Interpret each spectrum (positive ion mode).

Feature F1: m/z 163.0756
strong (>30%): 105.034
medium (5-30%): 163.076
Likely formula C10H10O2 ([M+H]+, ion C10H11O2+). This scan alone may not settle the call. tR 318 s.
Ranked candidates for C10H10O2 [M+H]+: Allyl benzoate, C=CCOC(=O)c1ccccc1 0.29 | Benzoylacetone, CC(=O)CC(=O)c1ccccc1 0.21 | 1-(7-methoxycyclohepta-1,3,4,6-tetraen-1-yl)ethanone, COC1=CC=C=CC=C1C(C)=O 0.14 | none of these 0.36
Annotated peaks: 163.076 = C10H11O2+ precursor | 105.034 = C7H5O+ (C3H6O lost)

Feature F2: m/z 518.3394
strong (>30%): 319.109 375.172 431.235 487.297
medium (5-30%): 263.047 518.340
Losses from the precursor: CH5N to 487.297. Ranked ion formulas (unconfirmed): C30H49NO4P+ 0.33. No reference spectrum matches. tR 329 s.

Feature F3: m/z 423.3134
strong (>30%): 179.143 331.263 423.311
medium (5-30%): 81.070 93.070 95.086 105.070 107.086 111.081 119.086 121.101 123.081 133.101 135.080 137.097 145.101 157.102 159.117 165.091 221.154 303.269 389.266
Small ions: 159.117 C12H15+, 157.102 C12H13+, 145.101 C11H13+, 137.097 C9H13O+, 133.101 C10H13+, 123.081 C8H11O+, 121.101 C9H13+, 119.086 C9H11+, 111.081 C7H11O+, 107.086 C8H11+, 105.070 C8H9+, 95.086 C7H11+, 93.070 C7H9+, 81.070 C6H9+. No formula scored well. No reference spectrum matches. tR 315 s.

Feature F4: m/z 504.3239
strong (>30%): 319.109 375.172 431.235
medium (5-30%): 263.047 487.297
[M+NH4]+ of C29H43O4P; best candidate, uncertain: CC(C)(C)c1cc2c(c(C(C)(C)C)c1)OP(=O)(O)Oc1c(cc(C(C)(C)C)cc1C(C)(C)C)C2. tR 329 s.
Ranked candidates for C29H43O4P [M+NH4]+: CC(C)(C)c1cc2c(c(C(C)(C)C)c1)OP(=O)(O)Oc1c(cc(C(C)(C)C)cc1C(C)(C)C)C2 0.63 | none of these 0.37
Annotated peaks: 487.297 = C29H44O4P+ (NH3 lost) | 431.235 = C25H36O4P+ (C4H11N lost) | 375.172 = C21H28O4P+ | 319.109 = C17H20O4P+ | 263.047 = C13H12O4P+

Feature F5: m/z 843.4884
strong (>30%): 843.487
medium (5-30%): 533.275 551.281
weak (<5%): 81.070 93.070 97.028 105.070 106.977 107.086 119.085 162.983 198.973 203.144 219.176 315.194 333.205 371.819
Likely formula C45H72O13 ([M+Na]+, ion C45H72NaO13+). This scan alone may not settle the call. tR 319 s.
Annotated peaks: 843.487 = C45H72NaO13+ precursor | 551.281 = C27H44NaO10+ | 533.275 = C29H41O9+ | 333.205 = C18H30NaO4+ | 315.194 = C18H28NaO3+ | 198.973 = C3H3O10+ | 119.085 = C9H11+ | 107.086 = C8H11+ | 105.070 = C8H9+ | 97.028 = C5H5O2+ | 93.070 = C7H9+ | 81.070 = C6H9+

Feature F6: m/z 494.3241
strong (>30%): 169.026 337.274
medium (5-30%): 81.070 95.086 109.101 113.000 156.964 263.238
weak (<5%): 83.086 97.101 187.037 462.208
Ion formula probably C24H49NO7P+. Class: Glycerophospholipids. tR 310 s.
Annotated peaks: 337.274 = C21H37O3+ | 263.238 = C18H31O+ | 187.037 = C4H12O6P+ | 169.026 = C4H10O5P+ | 113.000 = CH6O4P+ | 109.101 = C8H13+ | 95.086 = C7H11+ | 83.086 = C6H11+ | 81.070 = C6H9+

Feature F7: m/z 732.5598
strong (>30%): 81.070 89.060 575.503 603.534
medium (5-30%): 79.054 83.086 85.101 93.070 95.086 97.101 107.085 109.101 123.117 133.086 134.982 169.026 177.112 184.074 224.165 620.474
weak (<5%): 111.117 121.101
Small ions: 133.086 C6H13O3+, 123.117 C9H15+, 109.101 C8H13+, 107.085 C8H11+, 97.101 C7H13+, 95.086 C7H11+, 93.070 C7H9+, 89.060 C4H9O2+, 85.101 C6H13+, 83.086 C6H11+, 81.070 C6H9+, 79.054 C6H7+. Commonly read as 133.086 (polyethylene glycol unit), 89.060 (polyethylene glycol unit), though other structures fit. Ranked ion formulas (unconfirmed): C40H78NO10+ 0.28. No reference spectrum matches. tR 324 s.

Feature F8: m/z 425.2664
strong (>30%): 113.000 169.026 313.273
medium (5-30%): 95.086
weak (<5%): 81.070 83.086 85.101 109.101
Tentatively CCCCCCCCCCCCCCCC(=O)OCC(O)COP(=O)(O)OC or a related isomer (C20H41O7P, [M+H]+). tR 319 s.
Ranked candidates for C20H41O7P [M+H]+: CCCCCCCCCCCCCCCC(=O)OCC(O)COP(=O)(O)OC 0.62 | CCCCCCCCCCCCCCCC(=O)OC(CO)COP(=O)(O)OC (in silico) 0.05 | none of these 0.33
Annotated peaks: 313.273 = C19H37O3+ | 169.026 = C4H10O5P+ | 113.000 = CH6O4P+ | 95.086 = C7H11+ | 85.101 = C6H13+

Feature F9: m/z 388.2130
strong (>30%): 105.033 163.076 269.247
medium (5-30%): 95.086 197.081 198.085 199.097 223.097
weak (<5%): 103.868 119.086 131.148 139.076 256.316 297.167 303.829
Ion formula probably C22H30NO5+. tR 317 s.
Annotated peaks: 223.097 = C12H15O4+ | 199.097 = C10H15O4+ | 197.081 = C10H13O4+ | 163.076 = C10H11O2+ | 139.076 = C8H11O2+ | 105.033 = C7H5O+ | 95.086 = C7H11+

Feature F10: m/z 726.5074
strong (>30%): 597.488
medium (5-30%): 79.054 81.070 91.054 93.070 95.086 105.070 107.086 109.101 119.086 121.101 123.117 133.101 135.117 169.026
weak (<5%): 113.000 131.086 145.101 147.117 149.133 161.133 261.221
Tentatively CCC=CCC=CCC=CCCCCCCCC(=O)OC(COC(=O)CCCCCCCC=CCC=CCCCCC)COP(=O)(O)OC or a related isomer (C40H69O8P, [M+NH4]+). tR 328 s.
Ranked candidates for C40H69O8P [M+NH4]+: CCC=CCC=CCC=CCCCCCCCC(=O)OC(COC(=O)CCCCCCCC=CCC=CCCCCC)COP(=O)(O)OC 0.66 | CCC=CCC=CCC=CCCCCCCCCCC(=O)OC(COC(=O)CCCCCCCC=CCC=CCCC)COP(=O)(O)OC 0.04 | none of these 0.30
Annotated peaks: 261.221 = C18H29O+ | 169.026 = C4H10O5P+ | 161.133 = C12H17+ | 147.117 = C11H15+ | 135.117 = C10H15+ | 133.101 = C10H13+ | 131.086 = C10H11+ | 123.117 = C9H15+ | 121.101 = C9H13+ | 119.086 = C9H11+ | 109.101 = C8H13+ | 107.086 = C8H11+ | 105.070 = C8H9+ | 95.086 = C7H11+ | 93.070 = C7H9+ | 91.054 = C7H7+ | 81.070 = C6H9+ | 79.054 = C6H7+

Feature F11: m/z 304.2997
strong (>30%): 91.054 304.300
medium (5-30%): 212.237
Benzododecinium, CCCCCCCCCCCC[N+](C)(C)Cc1ccccc1 or a close isomer (C21H38N, [M]+). Class: Benzene and substituted derivatives. tR 315 s.
Ranked candidates for C21H38N [M]+: Benzododecinium, CCCCCCCCCCCC[N+](C)(C)Cc1ccccc1 0.97 | none of these 0.03
Annotated peaks: 304.300 = C21H38N+ precursor | 212.237 = C14H30N+ (C7H8 lost) | 91.054 = C7H7+

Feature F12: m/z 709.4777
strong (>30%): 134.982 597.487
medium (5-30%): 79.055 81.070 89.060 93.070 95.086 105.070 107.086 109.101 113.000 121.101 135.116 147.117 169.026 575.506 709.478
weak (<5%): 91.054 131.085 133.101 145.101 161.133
Likely formula C38H71O8P ([M+Na]+, ion C38H71NaO8P+). tR 326 s.
Ranked candidates for C38H71O8P [M+Na]+: CCCCCC=CCC=CCCCCCCCC(=O)OC(COC(=O)CCCCCCCCCCCCCCC)COP(=O)(O)OC 0.30 | CCCCCC=CCC=CCCCCCCCC(=O)OCC(COP(=O)(O)OC)OC(=O)CCCCCCCCCCCCCCC (in silico) 0.05 | CCCCCCC=CCC=CCCCCCCCC(=O)OC(COC(=O)CCCCCCCCCCCCCC)COP(=O)(O)OC 0.04 | CCCCCC=CCC=CCCCCCCCCCC(=O)OC(COC(=O)CCCCCCCCCCCCC)COP(=O)(O)OC 0.03 | none of these 0.58
Annotated peaks: 709.478 = C38H71NaO8P+ precursor | 161.133 = C12H17+ | 147.117 = C11H15+ | 145.101 = C11H13+ | 135.116 = C10H15+ | 134.982 = CH5NaO4P+ | 133.101 = C10H13+ | 131.085 = C10H11+ | 121.101 = C9H13+ | 109.101 = C8H13+ | 107.086 = C8H11+ | 105.070 = C8H9+ | 95.086 = C7H11+ | 93.070 = C7H9+ | 91.054 = C7H7+ | 81.070 = C6H9+ | 79.055 = C6H7+

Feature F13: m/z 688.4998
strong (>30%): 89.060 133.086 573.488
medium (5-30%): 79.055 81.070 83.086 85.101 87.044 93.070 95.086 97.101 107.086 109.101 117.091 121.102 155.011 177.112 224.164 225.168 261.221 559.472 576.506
Ion formula probably C37H70NO10+. This spectrum alone may not be enough to confirm it. tR 324 s.
Annotated peaks: 559.472 = C36H63O4+ | 261.221 = C18H29O+ | 224.164 = C13H22NO2+ | 121.102 = C9H13+ | 117.091 = C6H13O2+ | 109.101 = C8H13+ | 107.086 = C8H11+ | 97.101 = C7H13+ | 95.086 = C7H11+ | 93.070 = C7H9+ | 87.044 = C4H7O2+ | 85.101 = C6H13+ | 83.086 = C6H11+ | 81.070 = C6H9+ | 79.055 = C6H7+

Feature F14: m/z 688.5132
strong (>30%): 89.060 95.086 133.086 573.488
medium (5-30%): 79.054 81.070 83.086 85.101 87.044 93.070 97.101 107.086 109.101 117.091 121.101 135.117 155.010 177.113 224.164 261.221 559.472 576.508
Losses from the precursor: C5H7NO3 to 559.472. Small ions: 135.117 C10H15+, 133.086 C6H13O3+, 121.101 C9H13+, 117.091 C6H13O2+, 109.101 C8H13+, 107.086 C8H11+, 97.101 C7H13+, 95.086 C7H11+, 93.070 C7H9+, 89.060 C4H9O2+, 87.044 C4H7O2+, 85.101 C6H13+, 83.086 C6H11+, 81.070 C6H9+, 79.054 C6H7+. Commonly read as 133.086 (polyethylene glycol unit), 89.060 (polyethylene glycol unit), though other structures fit. No formula scored well. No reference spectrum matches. tR 325 s.

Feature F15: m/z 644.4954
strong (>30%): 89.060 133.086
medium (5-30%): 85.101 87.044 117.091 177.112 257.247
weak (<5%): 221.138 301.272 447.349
Tentatively CCCCCCCCCCCCOCCOCCOCCOCCOCCOCCOCCOCCOCCOCCO or a related isomer (C32H66O11, [M+NH4]+). tR 326 s.
Ranked candidates for C32H66O11 [M+NH4]+: CCCCCCCCCCCCOCCOCCOCCOCCOCCOCCOCCOCCOCCOCCO 0.66 | CC(C)CC(C)CC(CC(C)C)OCCOCCOCCOCCOCCOCCOCCOCCOCCOCCO 0.03 | none of these 0.31
Annotated peaks: 257.247 = C16H33O2+ | 177.112 = C8H17O4+ | 133.086 = C6H13O3+ | 117.091 = C6H13O2+ | 89.060 = C4H9O2+ | 87.044 = C4H7O2+ | 85.101 = C6H13+

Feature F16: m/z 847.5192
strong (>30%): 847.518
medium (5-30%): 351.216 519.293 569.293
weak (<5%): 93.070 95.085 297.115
Likely formula C45H76O13 ([M+Na]+, ion C45H76NaO13+). This scan alone may not settle the call. tR 323 s.
Annotated peaks: 847.518 = C45H76NaO13+ precursor | 569.293 = C27H46NaO11+ | 519.293 = C27H44NaO8+ | 351.216 = C20H31O5+ | 95.085 = C7H11+ | 93.070 = C7H9+

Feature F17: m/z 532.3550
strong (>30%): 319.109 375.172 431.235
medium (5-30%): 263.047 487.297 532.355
Losses from the precursor: C2H7N to 487.297. Ranked ion formulas (unconfirmed): C31H51NO4P+ 0.34. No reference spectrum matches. tR 329 s.

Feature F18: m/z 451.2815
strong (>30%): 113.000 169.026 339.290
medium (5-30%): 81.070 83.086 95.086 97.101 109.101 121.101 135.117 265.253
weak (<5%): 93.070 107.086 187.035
Tentatively CCCCCCCCC=CCCCCCCCC(=O)OCC(O)COP(=O)(O)OC or a related isomer (C22H43O7P, [M+H]+). tR 322 s.
Ranked candidates for C22H43O7P [M+H]+: CCCCCCCCC=CCCCCCCCC(=O)OCC(O)COP(=O)(O)OC 0.63 | CCCCCCCCC=CCCCCCCCC(=O)OC(CO)COP(=O)(O)OC 0.08 | none of these 0.29
Annotated peaks: 339.290 = C21H39O3+ | 265.253 = C18H33O+ | 169.026 = C4H10O5P+ | 135.117 = C10H15+ | 121.101 = C9H13+ | 113.000 = CH6O4P+ | 109.101 = C8H13+ | 107.086 = C8H11+ | 97.101 = C7H13+ | 95.086 = C7H11+ | 93.070 = C7H9+ | 83.086 = C6H11+ | 81.070 = C6H9+

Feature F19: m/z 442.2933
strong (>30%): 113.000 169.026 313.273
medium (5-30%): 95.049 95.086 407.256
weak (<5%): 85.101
Tentatively CCCCCCCCCCCCCCCC(=O)OCC(O)COP(=O)(O)OC or a related isomer (C20H41O7P, [M+NH4]+). tR 320 s.
Ranked candidates for C20H41O7P [M+NH4]+: CCCCCCCCCCCCCCCC(=O)OCC(O)COP(=O)(O)OC 0.54 | CCCCCCCCCCCCCCCC(=O)OC(CO)COP(=O)(O)OC (in silico) 0.03 | none of these 0.43
Annotated peaks: 407.256 = C20H40O6P+ (H2O + NH3 lost) | 313.273 = C19H37O3+ | 169.026 = C4H10O5P+ | 113.000 = CH6O4P+ | 95.086 = C7H11+ | 95.049 = C6H7O+

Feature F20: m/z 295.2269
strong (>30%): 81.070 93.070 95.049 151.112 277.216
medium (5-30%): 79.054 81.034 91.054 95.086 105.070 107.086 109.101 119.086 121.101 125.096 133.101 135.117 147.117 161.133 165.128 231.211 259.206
Likely formula C18H30O3 ([M+H]+, ion C18H31O3+). Class: Fatty Acyls. tR 316 s.
Annotated peaks: 277.216 = C18H29O2+ (H2O lost) | 259.206 = C18H27O+ (2 H2O lost) | 231.211 = C17H27+ (CH2O2 + H2O lost) | 165.128 = C11H17O+ | 161.133 = C12H17+ | 151.112 = C10H15O+ | 147.117 = C11H15+ | 135.117 = C10H15+ | 133.101 = C10H13+ | 125.096 = C8H13O+ | 121.101 = C9H13+ | 119.086 = C9H11+ | 109.101 = C8H13+ | 107.086 = C8H11+ | 105.070 = C8H9+ | 95.086 = C7H11+ | 95.049 = C6H7O+ | 93.070 = C7H9+ | 91.054 = C7H7+ | 81.070 = C6H9+ | 81.034 = C5H5O+ | 79.054 = C6H7+

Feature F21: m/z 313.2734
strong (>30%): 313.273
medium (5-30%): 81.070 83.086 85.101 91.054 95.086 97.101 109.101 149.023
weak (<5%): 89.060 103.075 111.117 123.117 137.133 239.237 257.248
Probably MG 16:0, C19H38O4, as [M+H-H2O]+. tR 319 s.
Annotated peaks: 313.273 = C19H37O3+ precursor | 257.248 = C16H33O2+ (C3H4O lost) | 239.237 = C16H31O+ (C3H6O2 lost) | 137.133 = C10H17+ | 123.117 = C9H15+ | 111.117 = C8H15+ | 109.101 = C8H13+ | 103.075 = C5H11O2+ | 97.101 = C7H13+ | 95.086 = C7H11+ | 91.054 = C7H7+ | 85.101 = C6H13+ | 83.086 = C6H11+ | 81.070 = C6H9+

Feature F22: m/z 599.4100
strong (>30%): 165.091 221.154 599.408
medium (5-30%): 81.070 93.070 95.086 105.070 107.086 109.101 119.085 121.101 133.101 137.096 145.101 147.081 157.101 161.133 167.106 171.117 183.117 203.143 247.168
Ion formula probably C40H55O4+. tR 321 s.
Annotated peaks: 599.408 = C40H55O4+ precursor | 221.154 = C14H21O2+ | 203.143 = C14H19O+ | 183.117 = C14H15+ | 171.117 = C13H15+ | 167.106 = C10H15O2+ | 165.091 = C10H13O2+ | 161.133 = C12H17+ | 157.101 = C12H13+ | 147.081 = C10H11O+ | 145.101 = C11H13+ | 137.096 = C9H13O+ | 133.101 = C10H13+ | 121.101 = C9H13+ | 119.085 = C9H11+ | 109.101 = C8H13+ | 107.086 = C8H11+ | 105.070 = C8H9+ | 95.086 = C7H11+ | 93.070 = C7H9+ | 81.070 = C6H9+

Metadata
Source: Cucumis melo
Mass spectrometer: Q Exactive
Study design: Melon plants were inoculated with Pseudomonas strains (1606, 3610, or both) or Bacbacillus FZB42 and compared with uninoculated controls. Metabolites were profiled in roots, stems, leaves and soil to see how bacterization alters the metabolome.
Run details: material: stem 5; treatment: Pseudomonas 3610
Data set: bacterized plants
Tags: Bacterized plants
MassIVE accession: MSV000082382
